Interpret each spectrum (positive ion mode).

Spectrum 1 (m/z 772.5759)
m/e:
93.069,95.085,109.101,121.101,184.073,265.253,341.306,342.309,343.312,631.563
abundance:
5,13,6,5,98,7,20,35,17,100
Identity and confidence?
Ion formula C43H81NO8P+; adduct and structure open. Class: Glycerophospholipids. The selected precursor is its M+2 isotope peak. Estimated probability 0.92. Elutes at 22.7 min.

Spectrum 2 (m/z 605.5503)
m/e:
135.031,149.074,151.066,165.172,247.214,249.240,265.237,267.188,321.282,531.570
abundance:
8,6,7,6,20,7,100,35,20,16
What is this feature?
Ion formula C39H73O4+; adduct and structure open. A better scan would help confirm this. Some main peaks are unassigned, so the spectrum may be mixed. Elutes at 22.7 min.

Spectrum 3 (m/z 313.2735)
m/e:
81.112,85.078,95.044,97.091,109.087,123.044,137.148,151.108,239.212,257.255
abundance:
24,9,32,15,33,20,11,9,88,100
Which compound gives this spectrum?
Ion formula C19H37O3+; adduct and structure open. A better scan would help confirm this. Some main peaks are unassigned, so the spectrum may be mixed. Elutes at 22.8 min.

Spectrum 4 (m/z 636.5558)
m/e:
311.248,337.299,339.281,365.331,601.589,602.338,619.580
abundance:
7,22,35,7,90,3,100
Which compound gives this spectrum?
Reads as inorganic or metal-containing ion. Estimated probability 0.80. Elutes at 22.8 min.

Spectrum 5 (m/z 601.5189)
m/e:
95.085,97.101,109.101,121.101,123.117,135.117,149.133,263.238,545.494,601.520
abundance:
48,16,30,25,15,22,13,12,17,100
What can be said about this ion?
Best ion formula, uncertain: C39H69O4+. Estimated probability 0.85. Elutes at 22.8 min.
Peaks:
  601.520 C39H69O4+ precursor
  545.494 C36H65O3+
  263.238 C18H31O+
  149.133 C11H17+
  135.117 C10H15+
  123.117 C9H15+
  121.101 C9H13+
  109.101 C8H13+
  97.101 C7H13+
  95.085 C7H11+

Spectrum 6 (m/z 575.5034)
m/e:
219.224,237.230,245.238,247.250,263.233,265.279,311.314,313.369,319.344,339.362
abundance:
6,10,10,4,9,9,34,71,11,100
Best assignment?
Best ion formula, uncertain: C37H67O4+. Some main peaks are unassigned, so the spectrum may be mixed. Elutes at 22.9 min.

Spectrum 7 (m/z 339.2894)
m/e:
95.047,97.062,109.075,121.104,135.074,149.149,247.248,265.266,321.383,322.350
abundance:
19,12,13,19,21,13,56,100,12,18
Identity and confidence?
Ion formula C21H39O3+; adduct and structure open. A better scan would help confirm this. Some main peaks are unassigned, so the spectrum may be mixed. Elutes at 22.9 min.

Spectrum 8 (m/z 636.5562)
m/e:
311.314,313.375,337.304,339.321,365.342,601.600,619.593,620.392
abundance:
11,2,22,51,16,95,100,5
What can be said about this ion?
Ion formula C39H74NO5+; adduct and structure open. A better scan would help confirm this. Some main peaks are unassigned, so the spectrum may be mixed. Elutes at 22.9 min.

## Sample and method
Species: Homo sapiens
Instrument: LTQ Orbitrap Velos
Study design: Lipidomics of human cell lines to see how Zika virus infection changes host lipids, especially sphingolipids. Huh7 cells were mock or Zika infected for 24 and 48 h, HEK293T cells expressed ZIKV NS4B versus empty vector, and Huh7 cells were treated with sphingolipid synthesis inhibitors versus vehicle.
Strain: Huh7 cell line
Method: positive ion mode lipidomics, LC-MS/MS
Material: cultured cells (lipid extract)
Time: 72 h
Dose: 30 uM
Dataset: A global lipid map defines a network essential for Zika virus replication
